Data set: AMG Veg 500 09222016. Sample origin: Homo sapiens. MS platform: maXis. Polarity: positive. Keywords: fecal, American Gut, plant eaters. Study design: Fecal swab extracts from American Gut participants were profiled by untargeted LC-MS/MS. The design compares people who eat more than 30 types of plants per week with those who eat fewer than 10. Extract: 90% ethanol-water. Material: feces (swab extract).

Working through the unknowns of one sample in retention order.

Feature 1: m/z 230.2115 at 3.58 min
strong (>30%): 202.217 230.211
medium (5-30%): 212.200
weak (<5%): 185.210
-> Ion formula C13H28NO2+; adduct and structure open. A better scan would help confirm this.

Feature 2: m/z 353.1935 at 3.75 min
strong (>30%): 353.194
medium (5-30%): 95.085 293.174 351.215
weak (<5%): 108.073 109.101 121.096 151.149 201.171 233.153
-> Best ion formula, uncertain: C17H30NaO6+. A better scan would help confirm this.
Peak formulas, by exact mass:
  m/z 353.194 C17H30NaO6+ precursor
  m/z 293.174 C17H25O4+ (H5NaO2 lost)
  m/z 233.153 C15H21O2+
  m/z 109.101 C8H13+
  m/z 95.085 C7H11+

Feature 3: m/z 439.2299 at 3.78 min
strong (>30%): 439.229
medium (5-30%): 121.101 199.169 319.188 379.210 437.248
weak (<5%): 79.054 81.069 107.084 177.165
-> Best ion formula, uncertain: C21H36NaO8+. A better scan would help confirm this.
Peak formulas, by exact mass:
  m/z 439.229 C21H36NaO8+ precursor
  m/z 379.210 C21H31O6+ (H5NaO2 lost)
  m/z 199.169 C12H23O2+
  m/z 121.101 C9H13+
  m/z 81.069 C6H9+
  m/z 79.054 C6H7+

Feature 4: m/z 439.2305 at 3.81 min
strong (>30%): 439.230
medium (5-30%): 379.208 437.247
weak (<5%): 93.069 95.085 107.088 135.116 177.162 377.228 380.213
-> Best ion formula, uncertain: C21H36NaO8+. A better scan would help confirm this.

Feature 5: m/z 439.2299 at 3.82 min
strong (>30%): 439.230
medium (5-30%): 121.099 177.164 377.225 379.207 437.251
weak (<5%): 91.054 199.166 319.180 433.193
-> Best ion formula, uncertain: C21H36NaO8+.

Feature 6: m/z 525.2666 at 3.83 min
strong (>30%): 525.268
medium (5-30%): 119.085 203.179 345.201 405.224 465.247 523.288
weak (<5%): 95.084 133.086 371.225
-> Losses from the precursor: C6H12O6 to 345.201.

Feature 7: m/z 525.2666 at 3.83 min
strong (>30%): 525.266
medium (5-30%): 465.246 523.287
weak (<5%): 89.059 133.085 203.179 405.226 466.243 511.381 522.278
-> Not annotated.

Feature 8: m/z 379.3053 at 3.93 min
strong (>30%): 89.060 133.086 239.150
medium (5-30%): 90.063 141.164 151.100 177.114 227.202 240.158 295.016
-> Ion formula C20H43O6+; adduct and structure open. A better scan would help confirm this.

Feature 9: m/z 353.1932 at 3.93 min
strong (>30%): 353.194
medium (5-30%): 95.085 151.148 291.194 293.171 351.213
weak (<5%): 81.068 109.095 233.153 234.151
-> Best ion formula, uncertain: C17H30NaO6+. A better scan would help confirm this.
Peak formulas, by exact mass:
  m/z 353.194 C17H30NaO6+ precursor
  m/z 293.171 C15H26NaO4+ (C2H4O2 lost)
  m/z 233.153 C15H21O2+
  m/z 151.148 C11H19+
  m/z 95.085 C7H11+

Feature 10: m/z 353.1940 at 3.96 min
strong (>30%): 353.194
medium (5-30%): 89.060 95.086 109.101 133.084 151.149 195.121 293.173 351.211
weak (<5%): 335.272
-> Best ion formula, uncertain: C17H30NaO6+. A better scan would help confirm this.
Peak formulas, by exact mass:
  m/z 353.194 C17H30NaO6+ precursor
  m/z 195.121 C8H19O5+
  m/z 109.101 C8H13+
  m/z 89.060 C4H9O2+

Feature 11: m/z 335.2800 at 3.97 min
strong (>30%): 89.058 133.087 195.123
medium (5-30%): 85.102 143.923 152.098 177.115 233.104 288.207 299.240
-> Ion formula C18H39O5+; adduct and structure open. A better scan would help confirm this.

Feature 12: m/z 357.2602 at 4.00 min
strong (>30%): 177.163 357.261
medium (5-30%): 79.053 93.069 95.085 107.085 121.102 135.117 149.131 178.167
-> C18H38NaO5+; most likely C18H38O5 as [M+Na]+. No structure assigned. This ion alone may not settle the call.
Peak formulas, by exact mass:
  m/z 357.261 C18H38NaO5+ precursor
  m/z 177.163 C13H21+
  m/z 149.131 C11H17+
  m/z 121.102 C9H13+
  m/z 107.085 C8H11+
  m/z 95.085 C7H11+
  m/z 93.069 C7H9+
  m/z 79.053 C6H7+

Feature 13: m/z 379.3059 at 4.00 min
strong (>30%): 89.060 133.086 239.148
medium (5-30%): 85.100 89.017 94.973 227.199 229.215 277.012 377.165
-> C20H43O6+; most likely C20H42O6 as [M+H]+. No structure assigned. Likely class: Organooxygen compounds.
Peak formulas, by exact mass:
  m/z 239.148 C10H23O6+
  m/z 229.215 C14H29O2+
  m/z 133.086 C6H13O3+
  m/z 89.060 C4H9O2+
  m/z 85.100 C6H13+
Ranked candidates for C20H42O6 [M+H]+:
  2-[2-[2-[2-(2-decoxyethoxy)ethoxy]ethoxy]ethoxy]ethanol, CCCCCCCCCCOCCOCCOCCOCCOCCO (0.39)
  CC(C)CCCCCCCOCCOCCOCCOCCOCCO (0.11)
  CCCCCCC(C)CCOCCOCCOCCOCCOCCO (0.06)
  CCCC(C)CCCCCOCCOCCOCCOCCOCCO (0.04)
  something else (0.40)

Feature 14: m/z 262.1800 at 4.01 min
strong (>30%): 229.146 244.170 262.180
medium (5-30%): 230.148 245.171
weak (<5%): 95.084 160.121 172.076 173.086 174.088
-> C16H24NO2+; most likely C16H23NO2 as [M+H]+. No structure assigned. A better scan would help confirm this.
Peak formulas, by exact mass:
  m/z 262.180 C16H24NO2+ precursor
  m/z 244.170 C16H22NO+ (H2O lost)
  m/z 229.146 C15H19NO+•

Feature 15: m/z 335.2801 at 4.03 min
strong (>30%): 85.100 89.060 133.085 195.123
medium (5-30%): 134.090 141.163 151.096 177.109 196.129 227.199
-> C18H39O5+; most likely C18H38O5 as [M+H]+. No structure assigned. A better scan would help confirm this.
Peak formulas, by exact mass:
  m/z 151.096 C6H15O4+
  m/z 141.163 C10H21+
Ranked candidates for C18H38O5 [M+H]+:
  2-[2-[2-(2-decoxyethoxy)ethoxy]ethoxy]ethanol, CCCCCCCCCCOCCOCCOCCOCCO (0.28)
  2-[2-[2-[2-(3-methylnonoxy)ethoxy]ethoxy]ethoxy]ethanol, CCCCCCC(C)CCOCCOCCOCCOCCO (0.04)
  2-[2-[2-[2-(6-methylnonoxy)ethoxy]ethoxy]ethoxy]ethanol, CCCC(C)CCCCCOCCOCCOCCOCCO (0.03)
  something else (0.65)

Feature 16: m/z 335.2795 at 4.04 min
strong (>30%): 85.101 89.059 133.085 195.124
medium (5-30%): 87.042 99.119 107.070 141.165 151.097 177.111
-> C18H39O5+; most likely C18H38O5 as [M+H]+. No structure assigned. A better scan would help confirm this.
Peak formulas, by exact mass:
  m/z 151.097 C6H15O4+
  m/z 107.070 C4H11O3+
  m/z 85.101 C6H13+
Ranked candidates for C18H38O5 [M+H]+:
  2-[2-[2-(2-decoxyethoxy)ethoxy]ethoxy]ethanol, CCCCCCCCCCOCCOCCOCCOCCO (0.32)
  2-[2-[2-[2-(6-methylnonoxy)ethoxy]ethoxy]ethoxy]ethanol, CCCC(C)CCCCCOCCOCCOCCOCCO (0.04)
  2-[2-[2-[2-(4-methylnonoxy)ethoxy]ethoxy]ethoxy]ethanol, CCCCCC(C)CCCOCCOCCOCCOCCO (0.04)
  2-[2-[2-[2-(3-methylnonoxy)ethoxy]ethoxy]ethoxy]ethanol, CCCCCCC(C)CCOCCOCCOCCOCCO (0.04)
  2-[2-[2-[2-(2-methylnonoxy)ethoxy]ethoxy]ethoxy]ethanol, CCCCCCCC(C)COCCOCCOCCOCCO (0.03)
  something else (0.53)

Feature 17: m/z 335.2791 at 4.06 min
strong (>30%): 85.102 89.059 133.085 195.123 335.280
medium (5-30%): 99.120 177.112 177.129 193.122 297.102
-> C18H39O5+; most likely C18H38O5 as [M+H]+. No structure assigned.

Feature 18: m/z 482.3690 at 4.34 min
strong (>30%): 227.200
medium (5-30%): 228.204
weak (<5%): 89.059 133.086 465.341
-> [M+NH4]+ of C24H48O8; probably CCCCCCCCCCCC(=O)OCCOCCOCCOCCOCCOCCO or a near isomer. Likely class: Fatty Acyls.
Peak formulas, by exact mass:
  m/z 465.341 C24H49O8+ (NH3 lost)
  m/z 227.200 C14H27O2+
Ranked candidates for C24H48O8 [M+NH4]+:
  CCCCCCCCCCCC(=O)OCCOCCOCCOCCOCCOCCO (0.77)
  something else (0.23)

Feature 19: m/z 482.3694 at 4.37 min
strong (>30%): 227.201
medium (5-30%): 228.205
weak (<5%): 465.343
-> [M+NH4]+ of C24H48O8; probably CCCCCCCCCCCC(=O)OCCOCCOCCOCCOCCOCCO or a near isomer.
Peak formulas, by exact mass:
  m/z 227.201 C14H27O2+
Ranked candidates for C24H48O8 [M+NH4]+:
  CCCCCCCCCCCC(=O)OCCOCCOCCOCCOCCOCCO (0.77)
  something else (0.23)

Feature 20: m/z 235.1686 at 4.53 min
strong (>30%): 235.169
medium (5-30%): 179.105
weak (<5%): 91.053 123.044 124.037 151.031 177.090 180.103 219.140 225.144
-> C15H23O2+; most likely C15H22O2 as [M+H]+. No structure assigned. A better scan would help confirm this.
Peak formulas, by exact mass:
  m/z 235.169 C15H23O2+ precursor
  m/z 179.105 C11H15O2+ (C4H8 lost)
  m/z 177.090 C11H13O2+ (C4H10 lost)
  m/z 123.044 C7H7O2+
  m/z 91.053 C7H7+

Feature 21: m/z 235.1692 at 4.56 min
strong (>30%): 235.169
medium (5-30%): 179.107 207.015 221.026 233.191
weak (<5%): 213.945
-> Ion formula C15H23O2+; adduct and structure open. A better scan would help confirm this.

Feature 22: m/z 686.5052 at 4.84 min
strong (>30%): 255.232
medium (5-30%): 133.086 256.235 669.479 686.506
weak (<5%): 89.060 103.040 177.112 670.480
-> [M+NH4]+ of C34H68O12; a weak lead is CCCCCCCCCCCCCC(=O)OCCOCCOCCOCCOCCOCCOCCOCCOCCOCCO or something close to it. Likely class: Fatty Acyls.
Peak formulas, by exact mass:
  m/z 686.506 C34H72NO12+ precursor
  m/z 669.479 C34H69O12+ (NH3 lost)
  m/z 255.232 C16H31O2+
  m/z 133.086 C6H13O3+
  m/z 89.060 C4H9O2+
Ranked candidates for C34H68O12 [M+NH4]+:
  CCCCCCCCCCCCCC(=O)OCCOCCOCCOCCOCCOCCOCCOCCOCCOCCO (0.62)
  something else (0.38)

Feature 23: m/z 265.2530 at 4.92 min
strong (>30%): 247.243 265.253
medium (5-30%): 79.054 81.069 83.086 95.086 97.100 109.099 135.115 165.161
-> Ion formula C18H33O+; adduct and structure open.

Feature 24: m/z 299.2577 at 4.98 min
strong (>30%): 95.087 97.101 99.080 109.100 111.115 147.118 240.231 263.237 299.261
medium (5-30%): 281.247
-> Losses from the precursor: H2O to 281.247.

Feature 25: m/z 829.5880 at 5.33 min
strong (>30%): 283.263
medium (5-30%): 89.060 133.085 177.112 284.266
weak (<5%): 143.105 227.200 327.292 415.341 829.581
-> [M+H]+ of C42H84O15; a weak lead is CCCCCCCCCCCCCCCC(=O)OCCOCCOCCOCCOCCOCCOCCOCCOCCOCCOCCOCCOCCO or something close to it.
Peak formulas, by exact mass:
  m/z 829.581 C42H85O15+ precursor
  m/z 283.263 C18H35O2+
  m/z 177.112 C8H17O4+
  m/z 133.085 C6H13O3+
  m/z 89.060 C4H9O2+
Ranked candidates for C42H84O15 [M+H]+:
  CCCCCCCCCCCCCCCC(=O)OCCOCCOCCOCCOCCOCCOCCOCCOCCOCCOCCOCCOCCO (0.64)
  something else (0.36)

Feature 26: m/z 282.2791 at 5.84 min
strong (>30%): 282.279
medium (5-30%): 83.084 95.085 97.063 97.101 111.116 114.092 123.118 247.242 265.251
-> Ion formula C18H36NO+; adduct and structure open. A better scan would help confirm this.

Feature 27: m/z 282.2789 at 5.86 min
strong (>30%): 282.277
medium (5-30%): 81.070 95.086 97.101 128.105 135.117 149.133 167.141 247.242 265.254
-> A weak lead: FA 18:1 amide, C18H35NO, [M+H]+.
Peak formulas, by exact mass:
  m/z 282.277 C18H36NO+ precursor
  m/z 247.242 C18H31+ (H2O + NH3 lost)
  m/z 167.141 C11H19O+
  m/z 149.133 C11H17+
  m/z 135.117 C10H15+
  m/z 97.101 C7H13+
  m/z 95.086 C7H11+
  m/z 81.070 C6H9+

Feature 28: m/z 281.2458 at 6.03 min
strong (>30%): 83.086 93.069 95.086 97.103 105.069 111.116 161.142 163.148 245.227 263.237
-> Best ion formula, uncertain: C18H33O2+.
Peak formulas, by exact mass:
  m/z 263.237 C18H31O+ (H2O lost)
  m/z 163.148 C12H19+
  m/z 111.116 C8H15+
  m/z 105.069 C8H9+
  m/z 95.086 C7H11+
  m/z 93.069 C7H9+
  m/z 83.086 C6H11+

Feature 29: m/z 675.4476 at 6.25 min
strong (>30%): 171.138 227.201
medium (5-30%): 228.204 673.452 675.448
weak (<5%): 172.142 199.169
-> Best ion formula, uncertain: C34H66NaO11+. The selected precursor is its M+2 isotope peak.

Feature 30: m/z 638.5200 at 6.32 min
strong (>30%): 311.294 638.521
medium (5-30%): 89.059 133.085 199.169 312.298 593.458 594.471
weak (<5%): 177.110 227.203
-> [M+NH4]+ of C34H68O9; probably CCCCCCCCCCCCCCCCCC(=O)OCCOCCOCCOCCOCCOCCOCCOCC or a near isomer.
Peak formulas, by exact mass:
  m/z 638.521 C34H72NO9+ precursor
  m/z 593.458 C32H65O9+ (C2H7N lost)
  m/z 311.294 C20H39O2+
  m/z 199.169 C12H23O2+
Ranked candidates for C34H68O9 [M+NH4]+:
  CCCCCCCCCCCCCCCCCC(=O)OCCOCCOCCOCCOCCOCCOCCOCC (0.73)
  something else (0.27)
